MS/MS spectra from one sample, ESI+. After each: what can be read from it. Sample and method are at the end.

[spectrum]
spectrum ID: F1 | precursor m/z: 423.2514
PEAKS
180.9906 | 1000 = C4H6O6P+
213.1485 | 125 = C12H21O3+
293.1248 | 147
311.1100 | 133
323.2104 | 171
323.2387 | 130
349.1338 | 169
349.1747 | 139 = C16H30O6P+ loss of C4H10O
367.1925 | 265
421.3297 | 169
-> Best ion formula, uncertain: C20H40O7P+. A better scan would help confirm this. Estimated probability 0.71. Elutes at 9.1 min.
Chance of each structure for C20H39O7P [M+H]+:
  dibutyl 2-dibutoxyphosphorylbutanedioate, CCCCOC(=O)CC(C(=O)OCCCC)P(=O)(OCCCC)OCCCC, p=0.24
  not listed, p=0.76

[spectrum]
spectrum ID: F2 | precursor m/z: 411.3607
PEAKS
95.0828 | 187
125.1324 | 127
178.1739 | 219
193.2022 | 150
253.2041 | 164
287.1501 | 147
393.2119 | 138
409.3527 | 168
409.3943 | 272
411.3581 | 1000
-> Best ion formula, uncertain: C29H47O+. A better scan would help confirm this. Some main peaks are unassigned, so the spectrum may be mixed. Elutes at 9.2 min.

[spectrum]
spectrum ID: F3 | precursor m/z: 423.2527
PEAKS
109.0648 | 187 = C7H9O+
163.0779 | 212
180.9905 | 1000 = C4H6O6P+
199.0044 | 166
237.0441 | 185
293.1174 | 421 = C12H22O6P+ loss of C8H18O
349.1816 | 322 = C16H30O6P+ loss of C4H10O
367.1876 | 405 = C16H32O7P+ loss of C4H8
421.3526 | 417
423.2484 | 429 = C20H40O7P+ (precursor)
-> Best ion formula, uncertain: C20H40O7P+. A better scan would help confirm this. Estimated probability 0.71. Elutes at 9.2 min.
Chance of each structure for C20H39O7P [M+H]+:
  dibutyl 2-dibutoxyphosphorylbutanedioate, CCCCOC(=O)CC(C(=O)OCCCC)P(=O)(OCCCC)OCCCC, p=0.24
  not listed, p=0.76

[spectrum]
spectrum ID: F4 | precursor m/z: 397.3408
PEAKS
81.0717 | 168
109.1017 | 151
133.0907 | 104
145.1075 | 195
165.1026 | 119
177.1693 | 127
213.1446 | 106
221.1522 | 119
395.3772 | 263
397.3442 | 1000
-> Best ion formula, uncertain: C28H45O+. A better scan would help confirm this. Elutes at 9.4 min.

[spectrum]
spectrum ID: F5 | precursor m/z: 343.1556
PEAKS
104.9871 | 69
105.0251 | 157
114.0841 | 92
127.0850 | 49
163.0396 | 181 = C9H7O3+ loss of C11H16O2
163.0745 | 1000 = C10H11O2+ loss of C10H12O3
164.0607 | 47
164.0822 | 128
165.0856 | 49
270.2116 | 65
-> [M+H]+ of C20H22O5; best candidate, uncertain: Di(propylene glycol) dibenzoate, CC(COCC(C)OC(=O)c1ccccc1)OC(=O)c1ccccc1. A better scan would help confirm this. Estimated probability 0.61. Elutes at 9.6 min.
Chance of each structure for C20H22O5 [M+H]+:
  Di(propylene glycol) dibenzoate, CC(COCC(C)OC(=O)c1ccccc1)OC(=O)c1ccccc1, p=0.61
  2-(2-benzoyloxypropoxy)propyl benzoate, CC(COC(=O)c1ccccc1)OCC(C)OC(=O)c1ccccc1, p=0.05
  not listed, p=0.34

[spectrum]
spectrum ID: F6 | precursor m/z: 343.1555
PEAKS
105.0359 | 182
163.0537 | 267 = C13H7+ loss of C7H16O5
163.0763 | 1000 = C10H11O2+ loss of C10H12O3
164.0717 | 125
177.0861 | 66
242.9661 | 102
281.1902 | 135
283.2716 | 117
325.2259 | 53
343.1605 | 100
-> [M+H]+ of C20H22O5; best candidate, uncertain: Di(propylene glycol) dibenzoate, CC(COCC(C)OC(=O)c1ccccc1)OC(=O)c1ccccc1. A better scan would help confirm this. Estimated probability 0.52. Elutes at 9.6 min.
Chance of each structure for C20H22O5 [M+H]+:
  Di(propylene glycol) dibenzoate, CC(COCC(C)OC(=O)c1ccccc1)OC(=O)c1ccccc1, p=0.52
  2-(2-benzoyloxypropoxy)propyl benzoate, CC(COC(=O)c1ccccc1)OCC(C)OC(=O)c1ccccc1, p=0.07
  3-(3-benzoyloxypropoxy)propyl benzoate, O=C(OCCCOCCCOC(=O)c1ccccc1)c1ccccc1, p=0.07
  not listed, p=0.34

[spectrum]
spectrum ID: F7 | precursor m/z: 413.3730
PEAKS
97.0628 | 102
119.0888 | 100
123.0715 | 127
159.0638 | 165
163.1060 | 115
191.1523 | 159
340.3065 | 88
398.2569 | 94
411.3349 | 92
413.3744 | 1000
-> Best ion formula, uncertain: C29H49O+. A better scan would help confirm this. Elutes at 9.8 min.

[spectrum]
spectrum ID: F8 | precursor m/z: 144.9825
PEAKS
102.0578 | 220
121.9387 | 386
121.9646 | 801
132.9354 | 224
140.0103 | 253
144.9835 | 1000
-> Best ion formula, uncertain: C5H2N2NaS+. A better scan would help confirm this. Some main peaks are unassigned, so the spectrum may be mixed. Elutes at 9.8 min.

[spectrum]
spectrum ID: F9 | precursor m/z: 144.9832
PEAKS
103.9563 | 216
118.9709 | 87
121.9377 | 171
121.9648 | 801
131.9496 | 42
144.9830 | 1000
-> Best ion formula, uncertain: C5H2N2NaS+. A better scan would help confirm this. Elutes at 9.9 min.

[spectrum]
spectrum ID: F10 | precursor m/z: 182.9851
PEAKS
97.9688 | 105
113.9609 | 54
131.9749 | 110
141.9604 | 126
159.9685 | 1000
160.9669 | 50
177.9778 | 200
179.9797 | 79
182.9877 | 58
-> Likely inorganic or metal-containing ion. Estimated probability 0.80. Elutes at 10.0 min.

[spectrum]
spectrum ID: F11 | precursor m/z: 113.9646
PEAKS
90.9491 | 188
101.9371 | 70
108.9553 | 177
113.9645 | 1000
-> Reads as iron adduct ion (FeC2H4NO+). A better scan would help confirm this. Estimated probability 0.95. Elutes at 10.0 min.

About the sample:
Organism: Homo sapiens
Instrument: maXis
Study design: Skin swabs from human donor bodies decomposing outdoors at three facilities across seasons were profiled by untargeted LC-MS/MS. The study links metabolite changes during decomposition with microbial communities and aims to support postmortem interval prediction.
Material: skin swab
Clinical group: deceased
Method: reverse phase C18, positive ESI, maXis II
Treatment: decomposition of donor body outdoors
Extract: 80% methanol
Dataset: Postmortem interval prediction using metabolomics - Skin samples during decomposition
